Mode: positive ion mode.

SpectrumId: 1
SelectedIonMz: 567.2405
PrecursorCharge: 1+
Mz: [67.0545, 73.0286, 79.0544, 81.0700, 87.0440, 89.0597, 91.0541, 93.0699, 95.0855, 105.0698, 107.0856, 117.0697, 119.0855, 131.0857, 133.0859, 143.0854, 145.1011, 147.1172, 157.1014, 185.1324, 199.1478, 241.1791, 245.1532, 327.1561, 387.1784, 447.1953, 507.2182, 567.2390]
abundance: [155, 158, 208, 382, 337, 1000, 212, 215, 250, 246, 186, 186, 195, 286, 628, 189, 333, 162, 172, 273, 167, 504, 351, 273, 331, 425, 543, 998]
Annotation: Best ion formula, uncertain: C26H40NaO12+. Retention 5.1 min.
Peak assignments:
567.2390: C26H40NaO12+ precursor
507.2182: C24H36NaO10+
387.1784: C20H28NaO6+
327.1561: C18H24NaO4+
245.1532: C16H21O2+
241.1791: C14H25O3+
199.1478: C15H19+
185.1324: C14H17+
157.1014: C12H13+
147.1172: C11H15+
145.1011: C11H13+
143.0854: C11H11+
131.0857: C10H11+
119.0855: C9H11+
117.0697: C9H9+
107.0856: C8H11+
105.0698: C8H9+
95.0855: C7H11+
93.0699: C7H9+
91.0541: C7H7+
89.0597: C4H9O2+
87.0440: C4H7O2+
81.0700: C6H9+
79.0544: C6H7+
73.0286: C3H5O2+
67.0545: C5H7+

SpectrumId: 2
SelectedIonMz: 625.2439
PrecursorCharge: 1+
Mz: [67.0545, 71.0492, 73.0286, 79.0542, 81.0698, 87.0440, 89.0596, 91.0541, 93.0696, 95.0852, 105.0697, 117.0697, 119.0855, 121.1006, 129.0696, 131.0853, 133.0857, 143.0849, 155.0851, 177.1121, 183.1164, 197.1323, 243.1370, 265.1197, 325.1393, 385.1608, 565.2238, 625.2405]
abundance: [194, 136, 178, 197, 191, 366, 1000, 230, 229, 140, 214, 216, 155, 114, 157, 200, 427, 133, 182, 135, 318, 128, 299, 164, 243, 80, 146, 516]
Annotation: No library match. Candidate ion formulas, none certain: C28H42NaO14+ 0.16. Precursor loses C2H4O2 to 565.2238. Small ions: 155.0851 C12H11+, 143.0849 C11H11+, 131.0853 C10H11+, 129.0696 C10H9+, 121.1006 C9H13+, 119.0855 C9H11+, 117.0697 C9H9+, 105.0697 C8H9+, 95.0852 C7H11+, 93.0696 C7H9+, 91.0541 C7H7+, 89.0596 C4H9O2+, 87.0440 C4H7O2+, 81.0698 C6H9+, 79.0542 C6H7+, 73.0286 C3H5O2+, 71.0492 C4H7O+, 67.0545 C5H7+. Possible markers: 91.0541 (benzyl or tropylium), 89.0596 (polyethylene glycol unit). Retention 5.1 min.

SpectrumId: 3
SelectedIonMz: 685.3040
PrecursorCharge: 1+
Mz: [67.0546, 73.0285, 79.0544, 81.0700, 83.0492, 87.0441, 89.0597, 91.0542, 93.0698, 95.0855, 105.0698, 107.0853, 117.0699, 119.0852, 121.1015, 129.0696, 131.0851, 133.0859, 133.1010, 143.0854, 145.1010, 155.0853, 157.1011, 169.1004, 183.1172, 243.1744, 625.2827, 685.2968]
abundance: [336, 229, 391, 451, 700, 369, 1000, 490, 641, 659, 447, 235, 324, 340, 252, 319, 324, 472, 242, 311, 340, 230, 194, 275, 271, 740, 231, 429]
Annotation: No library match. Candidate ion formulas, none certain: C33H49O15+ 0.70. If right, neutral C33H48O15, [M+H]+. If C33H49O15+: fragment formulas: 625.2827 C31H45O13+, 243.1744 C17H23O+, 183.1172 C14H15+, 169.1004 C13H13+, 157.1011 C12H13+, 155.0853 C12H11+, 145.1010 C11H13+, 143.0854 C11H11+, 131.0851 C10H11+, 129.0696 C10H9+, 121.1015 C9H13+, 119.0852 C9H11+, 117.0699 C9H9+, 107.0853 C8H11+, 105.0698 C8H9+, 95.0855 C7H11+, 93.0698 C7H9+, 91.0542 C7H7+, 89.0597 C4H9O2+, 87.0441 C4H7O2+, 83.0492 C5H7O+, 81.0700 C6H9+, 79.0544 C6H7+, 73.0285 C3H5O2+, 67.0546 C5H7+. Precursor loses C2H4O2 to 625.2827. Retention 5.1 min.

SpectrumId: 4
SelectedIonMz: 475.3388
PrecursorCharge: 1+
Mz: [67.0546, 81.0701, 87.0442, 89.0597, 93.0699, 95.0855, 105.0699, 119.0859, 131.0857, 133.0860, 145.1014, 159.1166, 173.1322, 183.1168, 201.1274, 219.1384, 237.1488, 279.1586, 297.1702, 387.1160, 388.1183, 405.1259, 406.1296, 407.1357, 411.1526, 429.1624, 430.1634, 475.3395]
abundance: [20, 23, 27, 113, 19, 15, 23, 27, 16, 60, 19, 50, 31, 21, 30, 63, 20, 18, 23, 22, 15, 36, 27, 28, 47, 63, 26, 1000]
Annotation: C27H48NaO5+; most likely C27H48O5 as [M+Na]+. No structure assigned. Retention 5.0 min.
Peak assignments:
475.3395: C27H48NaO5+ precursor
297.1702: C16H25O5+
279.1586: C16H23O4+
237.1488: C14H21O3+
219.1384: C14H19O2+
201.1274: C14H17O+
183.1168: C14H15+
173.1322: C13H17+
159.1166: C12H15+
145.1014: C11H13+
131.0857: C10H11+
119.0859: C9H11+
105.0699: C8H9+
95.0855: C7H11+
93.0699: C7H9+
87.0442: C4H7O2+
81.0701: C6H9+
67.0546: C5H7+

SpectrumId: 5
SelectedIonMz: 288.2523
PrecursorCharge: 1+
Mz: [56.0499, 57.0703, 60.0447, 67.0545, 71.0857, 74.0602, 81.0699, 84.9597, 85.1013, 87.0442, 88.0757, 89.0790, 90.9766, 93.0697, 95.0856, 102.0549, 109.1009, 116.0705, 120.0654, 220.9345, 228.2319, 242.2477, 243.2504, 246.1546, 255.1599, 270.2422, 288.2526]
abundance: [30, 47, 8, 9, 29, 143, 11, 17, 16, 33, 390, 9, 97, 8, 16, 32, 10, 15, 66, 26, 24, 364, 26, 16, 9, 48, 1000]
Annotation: C16H34NO3+; most likely C16H33NO3 as [M+H]+. No structure assigned. Likely class: Carboxylic acids and derivatives. Retention 5.1 min.
Candidates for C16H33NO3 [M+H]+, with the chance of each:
2-[dodecyl(2-hydroxyethyl)amino]acetic acid, CCCCCCCCCCCCN(CCO)CC(=O)O, p=0.25
other, p=0.75
Peak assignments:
288.2526: C16H34NO3+ precursor
270.2422: C16H32NO2+
242.2477: C15H32NO+
228.2319: C14H30NO+
120.0654: C4H10NO3+
102.0549: C4H8NO2+
95.0856: C7H11+
88.0757: C4H10NO+
87.0442: C4H7O2+
85.1013: C6H13+
74.0602: C3H8NO+
71.0857: C5H11+
57.0703: C4H9+
56.0499: C3H6N+

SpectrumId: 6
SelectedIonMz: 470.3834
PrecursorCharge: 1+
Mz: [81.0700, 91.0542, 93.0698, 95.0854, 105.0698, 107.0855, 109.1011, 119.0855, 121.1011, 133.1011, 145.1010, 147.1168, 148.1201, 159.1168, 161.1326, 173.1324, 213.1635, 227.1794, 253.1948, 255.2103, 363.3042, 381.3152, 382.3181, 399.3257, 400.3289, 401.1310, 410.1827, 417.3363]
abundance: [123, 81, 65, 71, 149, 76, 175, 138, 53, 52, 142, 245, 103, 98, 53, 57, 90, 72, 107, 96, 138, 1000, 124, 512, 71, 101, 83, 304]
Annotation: C27H52NO5+; most likely C27H48O5 as [M+NH4]+. No structure assigned. Likely class: Steroids and steroid derivatives. Retention 5.0 min.
Candidates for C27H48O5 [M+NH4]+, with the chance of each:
5beta-Bufol, CC(CCCC(C)(O)CO)C1CCC2C3C(O)CC4CC(O)CCC4(C)C3CC(O)C12C, p=0.26
5b-Cholestane-3a,7a,12a,24,25-pentol, CC(CCC(O)C(C)(C)O)C1CCC2C3C(O)CC4CC(O)CCC4(C)C3CC(O)C12C, p=0.07
5b-Cholestane-3a,7a,12a,23R,25-pentol, CC(CC(O)CC(C)(C)O)C1CCC2C3C(O)CC4CC(O)CCC4(C)C3CC(O)C12C, p=0.04
other, p=0.63
Peak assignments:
417.3363: C27H45O3+
399.3257: C27H43O2+
381.3152: C27H41O+
255.2103: C19H27+
253.1948: C19H25+
227.1794: C17H23+
213.1635: C16H21+
173.1324: C13H17+
161.1326: C12H17+
159.1168: C12H15+
147.1168: C11H15+
145.1010: C11H13+
121.1011: C9H13+
119.0855: C9H11+
109.1011: C8H13+
107.0855: C8H11+
105.0698: C8H9+
95.0854: C7H11+
93.0698: C7H9+
91.0542: C7H7+
81.0700: C6H9+

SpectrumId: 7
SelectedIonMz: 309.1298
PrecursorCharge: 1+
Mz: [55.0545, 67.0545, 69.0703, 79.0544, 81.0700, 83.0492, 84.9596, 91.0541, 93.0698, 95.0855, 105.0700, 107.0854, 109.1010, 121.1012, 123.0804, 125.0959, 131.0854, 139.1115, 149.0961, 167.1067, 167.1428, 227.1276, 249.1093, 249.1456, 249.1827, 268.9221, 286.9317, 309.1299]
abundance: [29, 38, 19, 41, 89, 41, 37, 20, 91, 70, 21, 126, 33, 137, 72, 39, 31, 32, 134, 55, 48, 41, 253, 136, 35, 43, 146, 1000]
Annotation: C14H22NaO6+; most likely C14H22O6 as [M+Na]+. No structure assigned. Retention 5.1 min.
Peak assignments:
309.1299: C14H22NaO6+ precursor
249.1093: C12H18NaO4+
227.1276: C12H19O4+
167.1428: C11H19O+
167.1067: C10H15O2+
149.0961: C10H13O+
139.1115: C9H15O+
131.0854: C10H11+
125.0959: C8H13O+
123.0804: C8H11O+
121.1012: C9H13+
109.1010: C8H13+
107.0854: C8H11+
105.0700: C8H9+
95.0855: C7H11+
93.0698: C7H9+
91.0541: C7H7+
83.0492: C5H7O+
81.0700: C6H9+
79.0544: C6H7+
69.0703: C5H9+
67.0545: C5H7+
55.0545: C4H7+

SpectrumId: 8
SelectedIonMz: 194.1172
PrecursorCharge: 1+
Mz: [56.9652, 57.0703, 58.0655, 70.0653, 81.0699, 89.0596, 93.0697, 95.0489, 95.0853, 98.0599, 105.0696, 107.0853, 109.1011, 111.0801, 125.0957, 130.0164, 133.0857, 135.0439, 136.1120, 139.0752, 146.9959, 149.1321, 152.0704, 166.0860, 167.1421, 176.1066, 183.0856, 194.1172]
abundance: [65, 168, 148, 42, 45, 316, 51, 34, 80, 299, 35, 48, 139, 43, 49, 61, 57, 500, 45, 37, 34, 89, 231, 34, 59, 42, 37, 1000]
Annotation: C11H16NO2+; most likely C11H15NO2 as [M+H]+. No structure assigned. Retention 5.0 min.
Candidates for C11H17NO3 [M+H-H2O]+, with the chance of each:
isoproterenol, CC(C)NCC(O)c1ccc(O)c(O)c1, p=0.14
other, p=0.86
Peak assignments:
194.1172: C11H16NO2+ precursor
176.1066: C11H14NO+
166.0860: C9H12NO2+
152.0704: C8H10NO2+
139.0752: C8H11O2+
136.1120: C9H14N+
135.0439: C8H7O2+
125.0957: C8H13O+
111.0801: C7H11O+
109.1011: C8H13+
107.0853: C8H11+
105.0696: C8H9+
98.0599: C5H8NO+
95.0853: C7H11+
95.0489: C6H7O+
93.0697: C7H9+
81.0699: C6H9+
70.0653: C4H8N+
58.0655: C3H8N+
57.0703: C4H9+

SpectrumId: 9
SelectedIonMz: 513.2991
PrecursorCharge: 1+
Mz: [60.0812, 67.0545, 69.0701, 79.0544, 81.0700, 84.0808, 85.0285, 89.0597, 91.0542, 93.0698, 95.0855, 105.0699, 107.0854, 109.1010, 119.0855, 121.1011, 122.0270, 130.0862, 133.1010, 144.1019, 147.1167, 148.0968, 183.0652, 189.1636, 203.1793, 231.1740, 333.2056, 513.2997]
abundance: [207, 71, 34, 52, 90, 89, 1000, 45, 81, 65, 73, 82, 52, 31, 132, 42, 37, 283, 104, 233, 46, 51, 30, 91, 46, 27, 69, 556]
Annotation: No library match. Candidate ion formulas, none certain: C26H45N2O6S+ 0.32. Small ions: 148.0968 C6H14NO3+, 144.1019 C7H14NO2+, 130.0862 C6H12NO2+, 119.0855 C9H11+, 107.0854 C8H11+, 105.0699 C8H9+, 95.0855 C7H11+, 93.0698 C7H9+, 91.0542 C7H7+, 85.0285 C4H5O2+, 84.0808 C5H10N+, 81.0700 C6H9+, 79.0544 C6H7+, 67.0545 C5H7+, 60.0812 C3H10N+. Possible markers: 85.0285 (the acylcarnitine marker). Retention 5.0 min.

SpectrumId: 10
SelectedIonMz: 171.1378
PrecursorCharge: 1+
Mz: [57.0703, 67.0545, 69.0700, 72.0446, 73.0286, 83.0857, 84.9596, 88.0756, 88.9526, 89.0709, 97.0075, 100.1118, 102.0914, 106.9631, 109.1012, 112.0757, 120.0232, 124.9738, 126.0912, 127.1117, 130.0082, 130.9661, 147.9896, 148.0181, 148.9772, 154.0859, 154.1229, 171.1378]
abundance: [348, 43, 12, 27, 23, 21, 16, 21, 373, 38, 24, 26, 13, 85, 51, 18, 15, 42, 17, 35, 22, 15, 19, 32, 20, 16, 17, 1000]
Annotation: Composition C10H19O2+; not identified further. Retention 5.0 min.

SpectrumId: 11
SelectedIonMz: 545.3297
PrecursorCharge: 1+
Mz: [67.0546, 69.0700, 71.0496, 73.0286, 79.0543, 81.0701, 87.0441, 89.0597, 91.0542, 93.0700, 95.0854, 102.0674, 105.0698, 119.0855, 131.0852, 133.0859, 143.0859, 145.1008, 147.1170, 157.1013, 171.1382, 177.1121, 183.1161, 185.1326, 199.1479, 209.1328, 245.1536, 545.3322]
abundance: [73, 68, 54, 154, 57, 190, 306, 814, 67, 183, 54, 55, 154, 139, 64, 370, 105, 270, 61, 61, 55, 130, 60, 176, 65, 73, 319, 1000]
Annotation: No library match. Candidate ion formulas, none certain: C28H49O10+ 0.42. Small ions: 171.1382 C10H19O2+, 157.1013 C12H13+, 147.1170 C11H15+, 145.1008 C11H13+, 143.0859 C11H11+, 131.0852 C10H11+, 119.0855 C9H11+, 105.0698 C8H9+, 95.0854 C7H11+, 93.0700 C7H9+, 91.0542 C7H7+, 89.0597 C4H9O2+, 87.0441 C4H7O2+, 81.0701 C6H9+, 79.0543 C6H7+, 73.0286 C3H5O2+, 71.0496 C4H7O+, 69.0700 C5H9+, 67.0546 C5H7+. Possible markers: 89.0597 (polyethylene glycol unit). Retention 5.0 min.

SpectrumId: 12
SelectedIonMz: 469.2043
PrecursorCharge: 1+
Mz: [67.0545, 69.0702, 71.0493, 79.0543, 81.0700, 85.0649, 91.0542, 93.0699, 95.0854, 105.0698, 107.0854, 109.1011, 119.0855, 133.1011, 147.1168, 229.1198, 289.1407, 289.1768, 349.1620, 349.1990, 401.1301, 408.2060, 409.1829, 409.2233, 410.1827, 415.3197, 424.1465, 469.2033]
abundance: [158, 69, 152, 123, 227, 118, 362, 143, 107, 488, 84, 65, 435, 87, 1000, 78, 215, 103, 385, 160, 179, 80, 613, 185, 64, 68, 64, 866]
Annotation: C21H34NaO10+; most likely C21H34O10 as [M+Na]+. No structure assigned. Likely class: Carboxylic acids and derivatives. Retention 5.0 min.
Peak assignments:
469.2033: C21H34NaO10+ precursor
409.1829: C19H30NaO8+
349.1620: C17H26NaO6+
289.1768: C16H26NaO3+
289.1407: C15H22NaO4+
229.1198: C13H18NaO2+
147.1168: C11H15+
119.0855: C9H11+
109.1011: C8H13+
107.0854: C8H11+
105.0698: C8H9+
95.0854: C7H11+
93.0699: C7H9+
91.0542: C7H7+
85.0649: C5H9O+
81.0700: C6H9+
79.0543: C6H7+
71.0493: C4H7O+
69.0702: C5H9+
67.0545: C5H7+

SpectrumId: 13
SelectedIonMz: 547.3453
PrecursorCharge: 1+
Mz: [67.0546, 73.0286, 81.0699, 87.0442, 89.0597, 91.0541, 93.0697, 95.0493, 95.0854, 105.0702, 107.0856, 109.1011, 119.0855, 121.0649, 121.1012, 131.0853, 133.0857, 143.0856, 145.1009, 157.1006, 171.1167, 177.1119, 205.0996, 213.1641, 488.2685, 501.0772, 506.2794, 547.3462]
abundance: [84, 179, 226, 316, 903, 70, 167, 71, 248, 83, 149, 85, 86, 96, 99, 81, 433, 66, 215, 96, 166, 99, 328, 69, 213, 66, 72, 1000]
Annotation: C26H52NaO10+; most likely C26H52O10 as [M+Na]+. No structure assigned. This ion alone may not settle the call. Retention 5.0 min.
Peak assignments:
547.3462: C26H52NaO10+ precursor
213.1641: C16H21+
177.1119: C8H17O4+
171.1167: C13H15+
157.1006: C12H13+
145.1009: C11H13+
143.0856: C11H11+
131.0853: C10H11+
121.1012: C9H13+
121.0649: C8H9O+
119.0855: C9H11+
109.1011: C8H13+
107.0856: C8H11+
105.0702: C8H9+
95.0854: C7H11+
95.0493: C6H7O+
93.0697: C7H9+
91.0541: C7H7+
89.0597: C4H9O2+
87.0442: C4H7O2+
81.0699: C6H9+
73.0286: C3H5O2+
67.0546: C5H7+

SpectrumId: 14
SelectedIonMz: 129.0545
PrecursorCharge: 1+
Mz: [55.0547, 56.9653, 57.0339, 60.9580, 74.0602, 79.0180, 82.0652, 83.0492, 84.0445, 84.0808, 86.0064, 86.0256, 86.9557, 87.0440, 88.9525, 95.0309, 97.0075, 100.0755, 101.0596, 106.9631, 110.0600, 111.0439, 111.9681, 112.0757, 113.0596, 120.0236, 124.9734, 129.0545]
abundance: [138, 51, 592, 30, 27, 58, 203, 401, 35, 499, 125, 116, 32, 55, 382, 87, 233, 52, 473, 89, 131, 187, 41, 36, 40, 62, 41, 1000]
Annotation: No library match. No formula scored well. Precursor loses H2O to 111.0439, CO to 101.0596, CH2O2 to 83.0492, C2H2O3 to 55.0547. Small ions: 113.0596 C6H9O2+, 111.0439 C6H7O2+, 101.0596 C5H9O2+, 87.0440 C4H7O2+, 84.0445 C4H6NO+, 83.0492 C5H7O+, 57.0339 C3H5O+, 55.0547 C4H7+. Retention 5.0 min.

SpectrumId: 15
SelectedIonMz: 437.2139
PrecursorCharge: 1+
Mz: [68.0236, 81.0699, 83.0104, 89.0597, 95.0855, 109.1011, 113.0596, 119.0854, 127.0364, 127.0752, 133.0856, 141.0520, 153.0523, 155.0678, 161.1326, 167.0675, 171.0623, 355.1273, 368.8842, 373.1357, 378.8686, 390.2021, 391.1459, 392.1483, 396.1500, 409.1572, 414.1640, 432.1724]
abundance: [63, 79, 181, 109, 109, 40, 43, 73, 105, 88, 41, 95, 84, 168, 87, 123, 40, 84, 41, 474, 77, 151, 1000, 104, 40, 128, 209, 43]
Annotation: Best ion formula, uncertain: C21H34NaO8+. This ion alone may not settle the call. Retention 5.1 min.

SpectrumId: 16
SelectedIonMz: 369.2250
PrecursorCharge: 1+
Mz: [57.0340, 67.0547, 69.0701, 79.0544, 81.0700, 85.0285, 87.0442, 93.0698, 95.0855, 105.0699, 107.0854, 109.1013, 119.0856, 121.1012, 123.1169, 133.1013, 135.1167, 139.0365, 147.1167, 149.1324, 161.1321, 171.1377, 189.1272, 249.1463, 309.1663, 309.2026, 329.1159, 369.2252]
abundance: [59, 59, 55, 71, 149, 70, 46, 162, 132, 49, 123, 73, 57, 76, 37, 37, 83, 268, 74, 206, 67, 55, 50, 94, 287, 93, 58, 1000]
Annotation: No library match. No formula scored well. Small ions: 161.1321 C12H17+, 149.1324 C11H17+, 147.1167 C11H15+, 135.1167 C10H15+, 123.1169 C9H15+, 121.1012 C9H13+, 119.0856 C9H11+, 109.1013 C8H13+, 107.0854 C8H11+, 105.0699 C8H9+, 95.0855 C7H11+, 93.0698 C7H9+, 87.0442 C4H7O2+, 85.0285 C4H5O2+, 81.0700 C6H9+, 79.0544 C6H7+, 69.0701 C5H9+, 67.0547 C5H7+, 57.0340 C3H5O+. Retention 5.0 min.

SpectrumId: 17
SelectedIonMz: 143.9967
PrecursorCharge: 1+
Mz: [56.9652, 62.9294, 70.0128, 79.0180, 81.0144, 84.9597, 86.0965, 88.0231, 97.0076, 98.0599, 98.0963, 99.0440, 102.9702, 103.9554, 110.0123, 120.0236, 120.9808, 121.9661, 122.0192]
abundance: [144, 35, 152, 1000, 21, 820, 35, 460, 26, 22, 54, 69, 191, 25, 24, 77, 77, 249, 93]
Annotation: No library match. No formula scored well. Small ions: 79.0180 C5H3O+. Retention 5.0 min.

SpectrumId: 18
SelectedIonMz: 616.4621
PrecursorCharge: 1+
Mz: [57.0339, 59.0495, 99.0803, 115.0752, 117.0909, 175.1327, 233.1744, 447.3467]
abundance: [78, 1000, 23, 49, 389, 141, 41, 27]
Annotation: [M+NH4]+ of C30H62O11, probably PPG (10), CC(O)COC(C)COC(C)COC(C)COC(C)COC(C)COC(C)COC(C)COC(C)COC(C)CO. Likely class: Organooxygen compounds. Retention 5.1 min.
Candidates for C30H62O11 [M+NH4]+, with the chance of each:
PPG (10), CC(O)COC(C)COC(C)COC(C)COC(C)COC(C)COC(C)COC(C)COC(C)COC(C)CO, p=0.81
CC(O)COC(C)COC(C)COC(C)COC(C)COCC(C)OCC(C)OCC(C)OCC(C)OCC(C)O, p=0.06
other, p=0.13
Peak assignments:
233.1744: C12H25O4+
175.1327: C9H19O3+
117.0909: C6H13O2+
115.0752: C6H11O2+
59.0495: C3H7O+
57.0339: C3H5O+

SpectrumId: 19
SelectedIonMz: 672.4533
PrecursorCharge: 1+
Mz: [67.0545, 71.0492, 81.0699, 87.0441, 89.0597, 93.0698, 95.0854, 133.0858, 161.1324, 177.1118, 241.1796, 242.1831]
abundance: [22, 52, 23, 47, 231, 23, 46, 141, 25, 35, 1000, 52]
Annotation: C32H66NO13+; most likely C32H62O13 as [M+NH4]+. No structure assigned. Retention 5.1 min.
Peak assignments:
241.1796: C14H25O3+
95.0854: C7H11+
89.0597: C4H9O2+
87.0441: C4H7O2+
71.0492: C4H7O+

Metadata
Organism: Homo sapiens
Mass spectrometer: Q Exactive
Study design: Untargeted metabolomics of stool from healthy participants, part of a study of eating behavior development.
Sample metadata: method: C18 RP-UHPLC, Q Exactive, positive mode; material: stool; extract: ethanol-water (9:1); clinical group: healthy
Title: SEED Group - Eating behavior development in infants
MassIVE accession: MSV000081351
